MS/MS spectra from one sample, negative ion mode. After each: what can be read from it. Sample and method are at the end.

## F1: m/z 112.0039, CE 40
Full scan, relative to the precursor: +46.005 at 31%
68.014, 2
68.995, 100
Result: Likely formula C4H3NO3 ([M-H]-, ion C4H2NO3-). Some main peaks are unassigned, so the spectrum may be mixed. Retention 362 s.

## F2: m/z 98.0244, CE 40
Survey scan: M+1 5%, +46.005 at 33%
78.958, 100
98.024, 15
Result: The ion is C4H4NO2-. May be an in-source fragment. Some main peaks are unassigned, so the spectrum may be mixed. Retention 362 s.

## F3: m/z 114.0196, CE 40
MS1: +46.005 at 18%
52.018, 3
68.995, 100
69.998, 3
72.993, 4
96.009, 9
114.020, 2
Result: Likely formula C4H5NO3 ([M-H]-, ion C4H4NO3-). Some main peaks are unassigned, so the spectrum may be mixed. Retention 363 s.

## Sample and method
Organism: Canis lupus familiaris
Acquired on: Thermo Q Exactive Orbitrap
Material: serum
This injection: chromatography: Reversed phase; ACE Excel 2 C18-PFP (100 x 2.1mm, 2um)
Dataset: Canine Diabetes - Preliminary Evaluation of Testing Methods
